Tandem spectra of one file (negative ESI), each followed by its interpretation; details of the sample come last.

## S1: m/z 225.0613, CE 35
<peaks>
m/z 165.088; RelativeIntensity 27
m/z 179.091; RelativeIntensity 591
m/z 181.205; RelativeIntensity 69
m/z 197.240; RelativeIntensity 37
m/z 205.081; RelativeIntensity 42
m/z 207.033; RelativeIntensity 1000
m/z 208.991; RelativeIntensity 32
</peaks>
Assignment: The ion is C7H13O8-. This scan alone may not settle the call. Much of the strong signal is not assigned to this ion. The spectrum may be mixed. tR 76.7 min.

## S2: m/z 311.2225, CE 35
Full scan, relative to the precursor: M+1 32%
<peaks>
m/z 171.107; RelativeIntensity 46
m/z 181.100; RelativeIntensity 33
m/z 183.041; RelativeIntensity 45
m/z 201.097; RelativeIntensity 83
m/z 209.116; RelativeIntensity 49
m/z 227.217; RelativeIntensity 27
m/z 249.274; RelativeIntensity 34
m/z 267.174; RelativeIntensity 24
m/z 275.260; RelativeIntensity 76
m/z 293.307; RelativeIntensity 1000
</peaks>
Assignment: Best ion formula, uncertain: C18H31O4-. This scan alone may not settle the call. Much of the strong signal is not assigned to this ion. tR 76.8 min.

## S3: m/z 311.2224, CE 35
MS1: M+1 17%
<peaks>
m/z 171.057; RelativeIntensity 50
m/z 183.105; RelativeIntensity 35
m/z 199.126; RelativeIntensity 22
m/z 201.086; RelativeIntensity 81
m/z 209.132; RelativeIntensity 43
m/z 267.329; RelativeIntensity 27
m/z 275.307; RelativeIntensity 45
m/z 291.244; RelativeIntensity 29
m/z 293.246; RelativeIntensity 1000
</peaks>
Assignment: Best ion formula, uncertain: C18H31O4-. Much of the strong signal is not assigned to this ion. tR 76.8 min.

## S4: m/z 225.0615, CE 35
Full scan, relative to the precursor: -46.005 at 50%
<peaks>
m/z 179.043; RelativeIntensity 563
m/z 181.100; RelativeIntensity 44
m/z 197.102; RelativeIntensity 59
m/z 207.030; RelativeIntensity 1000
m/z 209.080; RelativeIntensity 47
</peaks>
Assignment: The ion is C7H13O8-. This scan alone may not settle the call. Much of the strong signal is not assigned to this ion. tR 76.8 min.

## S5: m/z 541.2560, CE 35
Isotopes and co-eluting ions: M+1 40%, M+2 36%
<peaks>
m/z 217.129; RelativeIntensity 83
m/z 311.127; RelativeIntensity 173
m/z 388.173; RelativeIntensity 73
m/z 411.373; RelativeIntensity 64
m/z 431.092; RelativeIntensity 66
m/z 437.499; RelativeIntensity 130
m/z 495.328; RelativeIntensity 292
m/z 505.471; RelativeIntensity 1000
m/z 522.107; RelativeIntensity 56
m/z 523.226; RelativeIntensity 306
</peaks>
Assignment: Best ion formula, uncertain: C28H42ClO8-. Another ion of the same compound would help confirm this. Much of the strong signal is not assigned to this ion. tR 76.8 min.

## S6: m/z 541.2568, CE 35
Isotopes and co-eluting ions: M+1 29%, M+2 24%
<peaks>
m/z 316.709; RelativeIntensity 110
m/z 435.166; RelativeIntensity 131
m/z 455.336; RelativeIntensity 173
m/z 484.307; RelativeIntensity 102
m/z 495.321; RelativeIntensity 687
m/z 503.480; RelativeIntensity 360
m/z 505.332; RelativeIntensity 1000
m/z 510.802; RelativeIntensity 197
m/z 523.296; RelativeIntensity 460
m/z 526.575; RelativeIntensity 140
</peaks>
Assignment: Best ion formula, uncertain: C28H42ClO8-. Another ion of the same compound would help confirm this. Much of the strong signal is not assigned to this ion. tR 76.8 min.

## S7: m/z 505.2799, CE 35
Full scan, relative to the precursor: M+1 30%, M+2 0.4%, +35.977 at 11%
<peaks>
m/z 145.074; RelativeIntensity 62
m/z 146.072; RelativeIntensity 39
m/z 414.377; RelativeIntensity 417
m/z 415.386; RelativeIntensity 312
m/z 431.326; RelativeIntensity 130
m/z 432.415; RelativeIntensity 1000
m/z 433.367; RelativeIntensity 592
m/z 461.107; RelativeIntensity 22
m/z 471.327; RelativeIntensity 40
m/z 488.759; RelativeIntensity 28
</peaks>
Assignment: The ion is C28H41O8-. This scan alone may not settle the call. Much of the strong signal is not assigned to this ion. tR 76.9 min.

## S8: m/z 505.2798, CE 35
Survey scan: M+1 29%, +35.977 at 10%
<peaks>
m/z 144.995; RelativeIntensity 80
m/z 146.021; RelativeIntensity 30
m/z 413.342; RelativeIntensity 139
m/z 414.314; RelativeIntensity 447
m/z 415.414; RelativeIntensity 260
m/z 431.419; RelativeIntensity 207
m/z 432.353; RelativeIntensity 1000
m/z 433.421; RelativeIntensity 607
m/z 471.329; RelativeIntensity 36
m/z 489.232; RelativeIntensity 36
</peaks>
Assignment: The ion is C28H41O8-. This scan alone may not settle the call. Much of the strong signal is not assigned to this ion. tR 76.9 min.

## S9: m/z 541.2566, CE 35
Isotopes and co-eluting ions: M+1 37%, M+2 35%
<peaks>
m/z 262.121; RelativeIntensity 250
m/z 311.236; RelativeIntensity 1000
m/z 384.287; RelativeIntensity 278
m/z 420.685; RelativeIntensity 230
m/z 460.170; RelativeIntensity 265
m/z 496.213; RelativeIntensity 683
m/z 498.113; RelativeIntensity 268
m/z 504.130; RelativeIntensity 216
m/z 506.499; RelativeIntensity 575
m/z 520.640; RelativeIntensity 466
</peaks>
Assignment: Best ion formula, uncertain: C28H42ClO8-. Another ion of the same compound would help confirm this. Much of the strong signal is not assigned to this ion. tR 76.9 min.

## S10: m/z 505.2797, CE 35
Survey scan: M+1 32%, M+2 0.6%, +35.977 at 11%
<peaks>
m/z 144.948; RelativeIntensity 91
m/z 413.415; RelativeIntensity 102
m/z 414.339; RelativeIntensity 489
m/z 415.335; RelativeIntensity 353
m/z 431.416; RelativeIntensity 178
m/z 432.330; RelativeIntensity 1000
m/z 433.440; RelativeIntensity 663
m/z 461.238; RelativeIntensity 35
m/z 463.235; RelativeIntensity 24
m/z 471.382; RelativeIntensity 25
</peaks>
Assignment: The ion is C28H41O8-. This scan alone may not settle the call. Much of the strong signal is not assigned to this ion. tR 76.9 min.

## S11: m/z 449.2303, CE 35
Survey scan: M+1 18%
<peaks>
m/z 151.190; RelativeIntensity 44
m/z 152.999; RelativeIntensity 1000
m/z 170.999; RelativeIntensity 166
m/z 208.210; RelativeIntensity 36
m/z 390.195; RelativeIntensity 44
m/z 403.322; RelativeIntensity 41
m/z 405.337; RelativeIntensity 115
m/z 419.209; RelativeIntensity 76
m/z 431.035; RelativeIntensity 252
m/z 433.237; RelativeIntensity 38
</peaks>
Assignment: Best ion formula, uncertain: C21H38O8P-. Much of the strong signal is not assigned to this ion. tR 77.0 min.

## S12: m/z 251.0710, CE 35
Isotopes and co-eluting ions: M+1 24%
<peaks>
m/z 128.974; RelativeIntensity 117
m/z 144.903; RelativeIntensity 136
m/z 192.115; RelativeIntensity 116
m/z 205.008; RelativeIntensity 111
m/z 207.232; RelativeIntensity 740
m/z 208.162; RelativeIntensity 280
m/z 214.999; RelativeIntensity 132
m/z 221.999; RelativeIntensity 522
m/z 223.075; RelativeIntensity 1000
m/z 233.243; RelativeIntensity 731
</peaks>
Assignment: Best ion formula, uncertain: C16H11O3-. This scan alone may not settle the call. tR 77.0 min.

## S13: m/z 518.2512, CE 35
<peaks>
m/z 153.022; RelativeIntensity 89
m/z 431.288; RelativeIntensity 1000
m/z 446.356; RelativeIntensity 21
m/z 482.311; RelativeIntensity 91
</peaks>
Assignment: Candidate ion formulas, none certain: C24H41NO9P- (score 0.61, explains 50%). The first would be C24H42NO9P as [M-H]-. The spectrum may be mixed. tR 77.0 min.

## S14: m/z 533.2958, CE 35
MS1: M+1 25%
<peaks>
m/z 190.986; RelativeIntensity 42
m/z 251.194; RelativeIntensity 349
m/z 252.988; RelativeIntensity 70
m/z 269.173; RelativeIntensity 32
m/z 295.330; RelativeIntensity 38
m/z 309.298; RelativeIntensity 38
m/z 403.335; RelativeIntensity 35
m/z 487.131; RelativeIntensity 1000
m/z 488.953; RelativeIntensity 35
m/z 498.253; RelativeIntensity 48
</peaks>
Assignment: The ion is C26H45O11-. This scan alone may not settle the call. Much of the strong signal is not assigned to this ion. tR 77.1 min.

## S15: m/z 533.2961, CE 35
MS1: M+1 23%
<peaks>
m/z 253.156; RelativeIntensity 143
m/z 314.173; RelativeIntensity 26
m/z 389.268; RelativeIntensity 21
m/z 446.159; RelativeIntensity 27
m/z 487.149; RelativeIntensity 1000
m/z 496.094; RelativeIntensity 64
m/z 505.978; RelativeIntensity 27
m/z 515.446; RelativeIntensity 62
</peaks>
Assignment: The ion is C26H45O11-. This scan alone may not settle the call. Much of the strong signal is not assigned to this ion. tR 77.1 min.

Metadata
Listed for the study as a whole: Petroselinum crispum, blank sample
Mass spectrometer: LTQ-FT (Thermo Fisher Scientific)
This injection: tissue: shoot; treatment: cultivation shelf grown; cultivar: Paramount; organism: Petroselinum crispum
Project: LC-MS analysis of parsley
